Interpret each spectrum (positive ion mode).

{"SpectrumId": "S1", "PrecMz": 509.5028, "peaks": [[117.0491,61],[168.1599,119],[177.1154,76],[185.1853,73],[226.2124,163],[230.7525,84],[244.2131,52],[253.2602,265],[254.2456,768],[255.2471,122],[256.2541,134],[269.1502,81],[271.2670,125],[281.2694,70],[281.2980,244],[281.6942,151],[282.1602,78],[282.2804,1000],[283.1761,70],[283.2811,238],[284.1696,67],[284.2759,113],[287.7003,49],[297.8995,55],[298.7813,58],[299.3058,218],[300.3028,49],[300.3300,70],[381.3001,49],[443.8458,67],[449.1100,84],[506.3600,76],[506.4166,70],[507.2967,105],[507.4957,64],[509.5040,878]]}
Tentative composition C32H65N2O2+. A better scan would help confirm this. Elutes at 9.7 min.

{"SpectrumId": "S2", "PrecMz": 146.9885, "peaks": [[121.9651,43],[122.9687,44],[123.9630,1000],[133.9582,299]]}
Reads as inorganic or metal-containing ion. (p = 0.80). Elutes at 9.9 min.

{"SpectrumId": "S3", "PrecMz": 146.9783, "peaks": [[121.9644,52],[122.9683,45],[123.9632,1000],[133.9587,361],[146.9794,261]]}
Reads as inorganic or metal-containing ion. (p = 0.80). Elutes at 9.8 min.

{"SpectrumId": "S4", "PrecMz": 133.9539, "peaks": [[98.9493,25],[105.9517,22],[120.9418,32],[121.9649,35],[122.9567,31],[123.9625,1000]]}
Reads as inorganic or metal-containing ion. (p = 0.80). Elutes at 10.2 min.

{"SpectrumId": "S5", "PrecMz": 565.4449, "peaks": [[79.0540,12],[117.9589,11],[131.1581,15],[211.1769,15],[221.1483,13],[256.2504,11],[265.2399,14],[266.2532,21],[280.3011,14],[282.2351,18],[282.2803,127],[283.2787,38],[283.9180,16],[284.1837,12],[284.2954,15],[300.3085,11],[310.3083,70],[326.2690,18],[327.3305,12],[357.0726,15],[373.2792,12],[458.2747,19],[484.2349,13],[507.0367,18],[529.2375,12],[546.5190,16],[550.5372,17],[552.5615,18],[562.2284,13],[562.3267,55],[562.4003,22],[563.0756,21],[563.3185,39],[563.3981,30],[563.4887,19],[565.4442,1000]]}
Tentative composition C32H62NaO6+. Another ion of the same compound would help confirm this. Elutes at 9.8 min.

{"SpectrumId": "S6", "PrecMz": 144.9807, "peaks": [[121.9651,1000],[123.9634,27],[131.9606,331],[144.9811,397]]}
Reads as inorganic or metal-containing ion. (p = 0.80). Elutes at 9.8 min.

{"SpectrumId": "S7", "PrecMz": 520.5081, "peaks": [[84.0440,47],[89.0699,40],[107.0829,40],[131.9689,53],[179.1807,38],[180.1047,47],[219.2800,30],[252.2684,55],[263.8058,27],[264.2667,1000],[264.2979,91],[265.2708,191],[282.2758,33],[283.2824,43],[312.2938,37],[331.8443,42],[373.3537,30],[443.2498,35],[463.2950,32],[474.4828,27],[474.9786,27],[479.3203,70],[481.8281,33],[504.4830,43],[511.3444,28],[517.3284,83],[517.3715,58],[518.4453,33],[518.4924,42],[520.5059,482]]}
Composition C34H66NO2+; not identified further. A better scan would help confirm this. (p = 0.97). Elutes at 9.9 min.
Assigned peaks: 520.5059 C34H66NO2+ precursor | 264.2667 C18H34N+ | 252.2684 C17H34N+ | 84.0440 C4H6NO+

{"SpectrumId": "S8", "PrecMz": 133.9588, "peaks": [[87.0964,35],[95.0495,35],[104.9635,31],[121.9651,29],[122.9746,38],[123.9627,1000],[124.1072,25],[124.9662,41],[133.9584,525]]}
Reads as inorganic or metal-containing ion. (p = 0.80). Elutes at 10.1 min.

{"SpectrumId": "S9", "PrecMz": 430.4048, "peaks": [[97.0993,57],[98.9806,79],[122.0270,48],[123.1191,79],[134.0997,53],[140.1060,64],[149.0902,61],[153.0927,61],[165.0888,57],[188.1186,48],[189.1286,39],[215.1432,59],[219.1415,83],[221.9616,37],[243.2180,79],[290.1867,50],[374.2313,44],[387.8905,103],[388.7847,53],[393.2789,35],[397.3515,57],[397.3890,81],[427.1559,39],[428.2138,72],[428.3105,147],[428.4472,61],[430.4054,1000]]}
Tentative composition C29H52NO+. A better scan would help confirm this. Elutes at 10.0 min.

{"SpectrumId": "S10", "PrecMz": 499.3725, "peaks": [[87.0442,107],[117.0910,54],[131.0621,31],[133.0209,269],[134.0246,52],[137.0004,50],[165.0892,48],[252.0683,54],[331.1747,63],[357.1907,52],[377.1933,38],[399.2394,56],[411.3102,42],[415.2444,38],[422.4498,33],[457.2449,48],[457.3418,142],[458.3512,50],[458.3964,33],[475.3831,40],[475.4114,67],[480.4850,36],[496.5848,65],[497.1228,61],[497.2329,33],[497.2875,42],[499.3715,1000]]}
Fragments with one fitting formula: 117.0910 C6H13O2+, 87.0442 C4H7O2+. Formula: undetermined. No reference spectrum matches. Elutes at 9.9 min.

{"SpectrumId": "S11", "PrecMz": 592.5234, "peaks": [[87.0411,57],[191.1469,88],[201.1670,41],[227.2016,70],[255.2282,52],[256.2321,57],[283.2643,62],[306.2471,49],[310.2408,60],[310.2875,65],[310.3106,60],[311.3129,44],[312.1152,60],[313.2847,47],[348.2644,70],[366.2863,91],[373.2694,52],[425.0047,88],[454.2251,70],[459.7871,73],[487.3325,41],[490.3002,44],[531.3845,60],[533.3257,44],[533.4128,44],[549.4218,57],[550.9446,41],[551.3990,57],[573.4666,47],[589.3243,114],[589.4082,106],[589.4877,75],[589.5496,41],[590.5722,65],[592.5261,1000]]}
Tentative composition C35H71NNaO4+. Another ion of the same compound would help confirm this. Elutes at 9.7 min.

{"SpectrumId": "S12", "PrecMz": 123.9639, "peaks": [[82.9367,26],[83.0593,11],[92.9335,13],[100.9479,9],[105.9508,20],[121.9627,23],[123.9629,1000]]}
Reads as inorganic or metal-containing ion. (p = 0.80). Elutes at 10.2 min.

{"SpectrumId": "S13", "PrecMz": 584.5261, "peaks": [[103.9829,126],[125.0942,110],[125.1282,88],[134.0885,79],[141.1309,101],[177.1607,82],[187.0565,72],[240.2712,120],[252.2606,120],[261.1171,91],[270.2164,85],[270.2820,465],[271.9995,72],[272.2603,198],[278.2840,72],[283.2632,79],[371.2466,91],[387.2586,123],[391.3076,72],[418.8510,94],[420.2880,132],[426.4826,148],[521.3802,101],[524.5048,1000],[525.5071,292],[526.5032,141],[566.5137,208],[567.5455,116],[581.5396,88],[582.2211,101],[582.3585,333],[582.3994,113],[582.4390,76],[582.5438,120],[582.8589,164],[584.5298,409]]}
Tentative composition C35H70NO5+. Elutes at 9.8 min.

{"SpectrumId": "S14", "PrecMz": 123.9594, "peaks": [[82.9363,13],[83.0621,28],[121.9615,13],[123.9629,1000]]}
Reads as inorganic or metal-containing ion. A better scan would help confirm this. (p = 0.62). Elutes at 10.2 min.

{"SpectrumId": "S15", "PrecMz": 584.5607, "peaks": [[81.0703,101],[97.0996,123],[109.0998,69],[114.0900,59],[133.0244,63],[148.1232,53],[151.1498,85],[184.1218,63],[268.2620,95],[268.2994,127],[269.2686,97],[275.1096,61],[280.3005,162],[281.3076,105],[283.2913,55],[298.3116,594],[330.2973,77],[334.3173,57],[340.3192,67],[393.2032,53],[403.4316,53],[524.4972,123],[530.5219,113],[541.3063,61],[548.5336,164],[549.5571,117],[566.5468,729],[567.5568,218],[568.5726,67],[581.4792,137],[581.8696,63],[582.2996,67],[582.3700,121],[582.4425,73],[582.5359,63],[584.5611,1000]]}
C36H74NO4+; most likely C36H73NO4 as [M+H]+. No structure assigned. (p = 0.80). Elutes at 9.9 min.
Assigned peaks: 584.5611 C36H74NO4+ precursor | 566.5468 C36H72NO3+ (H2O lost) | 340.3192 C21H42NO2+ | 298.3116 C19H40NO+ | 280.3005 C19H38N+ | 268.2994 C18H38N+ | 268.2620 C17H34NO+ | 81.0703 C6H9+

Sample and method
Organism or sample type: Homo sapiens
Instrument: maXis impact HD
Run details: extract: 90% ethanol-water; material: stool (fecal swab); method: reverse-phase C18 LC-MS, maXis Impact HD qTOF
Dataset: American Gut Phase 1 - Metabolomics
